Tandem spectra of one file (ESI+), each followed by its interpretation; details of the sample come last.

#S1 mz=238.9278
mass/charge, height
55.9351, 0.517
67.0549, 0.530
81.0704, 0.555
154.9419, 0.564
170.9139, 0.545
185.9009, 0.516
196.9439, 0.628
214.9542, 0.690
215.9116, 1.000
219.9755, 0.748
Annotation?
Reads as inorganic or metal-containing ion. Elutes at 38 s.

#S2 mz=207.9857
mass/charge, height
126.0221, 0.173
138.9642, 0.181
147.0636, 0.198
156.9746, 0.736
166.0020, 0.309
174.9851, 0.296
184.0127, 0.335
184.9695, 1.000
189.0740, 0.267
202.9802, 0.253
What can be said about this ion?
Reads as inorganic or metal-containing ion. A better scan would help confirm this. Elutes at 38 s.

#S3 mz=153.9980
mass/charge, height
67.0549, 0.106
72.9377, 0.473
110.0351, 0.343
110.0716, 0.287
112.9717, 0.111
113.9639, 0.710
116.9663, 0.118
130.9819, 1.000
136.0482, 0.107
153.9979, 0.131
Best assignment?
Reads as inorganic or metal-containing ion. A better scan would help confirm this. Elutes at 39 s.

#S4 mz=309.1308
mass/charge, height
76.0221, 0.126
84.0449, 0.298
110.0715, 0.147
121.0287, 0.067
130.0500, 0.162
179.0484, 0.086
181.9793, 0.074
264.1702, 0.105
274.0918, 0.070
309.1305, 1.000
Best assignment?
Small ions: 130.0500 C5H8NO3+, 110.0715 C5H8N3+, 84.0449 C4H6NO+. Commonly read as 110.0715 (histidine immonium), 84.0449 (glutamate or glutamine fragment), though other structures fit. No confident formula. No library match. Elutes at 39 s.

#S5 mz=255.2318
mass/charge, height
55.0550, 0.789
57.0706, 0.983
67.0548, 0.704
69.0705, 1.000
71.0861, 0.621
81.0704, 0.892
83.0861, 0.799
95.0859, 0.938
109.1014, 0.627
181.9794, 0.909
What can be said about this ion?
Small ions: 109.1014 C8H13+, 95.0859 C7H11+, 83.0861 C6H11+, 81.0704 C6H9+, 71.0861 C5H11+, 69.0705 C5H9+, 67.0548 C5H7+, 57.0706 C4H9+, 55.0550 C4H7+. No confident formula. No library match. Elutes at 39 s.

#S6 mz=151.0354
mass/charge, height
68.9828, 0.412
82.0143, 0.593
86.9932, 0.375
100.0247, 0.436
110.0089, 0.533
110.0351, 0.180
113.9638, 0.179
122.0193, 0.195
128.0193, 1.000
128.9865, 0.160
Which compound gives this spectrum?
No confident formula. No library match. Elutes at 41 s.

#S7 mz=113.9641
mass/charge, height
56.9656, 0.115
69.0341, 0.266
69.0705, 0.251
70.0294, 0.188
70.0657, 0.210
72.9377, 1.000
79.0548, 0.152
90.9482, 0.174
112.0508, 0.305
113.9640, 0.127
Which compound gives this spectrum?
Probably not a sample metabolite as such: iron adduct ion, FeC2H4NO+. A better scan would help confirm this. Elutes at 41 s.

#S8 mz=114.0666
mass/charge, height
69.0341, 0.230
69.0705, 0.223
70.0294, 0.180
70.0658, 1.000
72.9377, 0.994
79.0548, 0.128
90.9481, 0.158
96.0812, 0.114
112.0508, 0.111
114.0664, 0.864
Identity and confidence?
Ion formula probably C4H8N3O+. A better scan would help confirm this. Elutes at 41 s.

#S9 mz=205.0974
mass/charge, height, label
60.0815, 0.141, 
85.0289, 1.000, C4H5O2+
86.0322, 0.051, 
112.1123, 0.041, 
118.0653, 0.071, C8H8N+ (C3H5NO2 lost)
144.0808, 0.035, 
145.0495, 0.088, 
146.0601, 0.180, C9H8NO+ (C2H5NO lost)
181.9788, 0.048, 
188.0706, 0.205, C11H10NO2+ (NH3 lost)
Identity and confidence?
Likely Tryptophan, NC(Cc1c[nH]c2ccccc12)C(=O)O (C11H12N2O2, [M+H]+). Likely class: Indoles and derivatives. Elutes at 41 s.
Candidates for C11H12N2O2 [M+H]+, with the chance of each: Tryptophan, NC(Cc1c[nH]c2ccccc12)C(=O)O, p=0.81; something else, p=0.19

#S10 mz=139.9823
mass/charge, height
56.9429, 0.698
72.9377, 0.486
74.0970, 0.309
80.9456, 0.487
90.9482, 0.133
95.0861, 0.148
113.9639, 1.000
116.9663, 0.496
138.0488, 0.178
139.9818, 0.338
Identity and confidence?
Reads as inorganic or metal-containing ion. Elutes at 42 s.

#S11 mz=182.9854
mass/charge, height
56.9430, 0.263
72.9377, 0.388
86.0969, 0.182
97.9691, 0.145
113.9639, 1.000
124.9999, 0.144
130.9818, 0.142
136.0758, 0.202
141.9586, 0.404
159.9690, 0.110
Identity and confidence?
Reads as inorganic or metal-containing ion. Elutes at 42 s.

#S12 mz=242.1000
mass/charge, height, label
58.0659, 0.179, C3H8N+
67.0548, 0.087, C5H7+
69.0705, 0.109, C5H9+
81.0705, 0.162, C6H9+
84.0813, 0.096, C5H10N+
95.0859, 0.101, C7H11+
98.9847, 0.236, 
112.0508, 0.639, 
181.9795, 0.158, 
242.0997, 1.000, C9H17NNaO5+ precursor
Which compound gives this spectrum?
Ion formula probably C9H17NNaO5+. A better scan would help confirm this. Elutes at 43 s.

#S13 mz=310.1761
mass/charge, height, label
67.0549, 0.160, C5H7+
84.0449, 0.191, C4H6NO+
110.0715, 0.493, C5H8N3+
121.0285, 0.258, C7H5O2+
137.0461, 0.226, 
181.9792, 0.266, 
219.1492, 0.135, C13H19N2O+ (C2H5NO3 lost)
264.1703, 0.308, C14H22N3O2+ (CH2O2 lost)
274.0919, 0.364, 
310.1758, 1.000, C15H24N3O4+ precursor
What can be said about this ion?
Ion formula probably C15H24N3O4+. Elutes at 43 s.

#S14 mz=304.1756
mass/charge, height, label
69.0342, 0.108, C4H5O+
84.0814, 0.044, 
113.0600, 1.000, C6H9O2+
114.0634, 0.053, 
163.9685, 0.084, 
181.9794, 0.324, 
197.9522, 0.152, 
199.9901, 0.108, 
261.9449, 0.051, 
279.9560, 0.137, 
Best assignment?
Likely C=C(C)C(=O)OCCOCCOCCOC(=O)C(=C)C (C14H22O6, [M+NH4]+). Elutes at 44 s.
Candidates for C14H22O6 [M+NH4]+, with the chance of each: C=C(C)C(=O)OCCOCCOCCOC(=O)C(=C)C, p=0.71; something else, p=0.29

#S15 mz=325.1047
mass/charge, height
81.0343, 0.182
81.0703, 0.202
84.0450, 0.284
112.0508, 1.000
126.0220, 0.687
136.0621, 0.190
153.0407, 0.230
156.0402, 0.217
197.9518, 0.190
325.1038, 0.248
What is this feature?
Ion formula probably C14H22KO6+. Another ion of the same compound would help confirm this. Elutes at 44 s.

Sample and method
Organism: Mus musculus
Mass spectrometer: Q Exactive
Study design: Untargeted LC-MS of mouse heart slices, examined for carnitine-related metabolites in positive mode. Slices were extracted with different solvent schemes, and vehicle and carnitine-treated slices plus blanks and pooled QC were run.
Extract: aqueous only, no organic extraction
Material: heart slices
Method: C8 column, positive mode, Q Exactive
Latitude and longitude as deposited: 35.19 N, 97.44 W
Title: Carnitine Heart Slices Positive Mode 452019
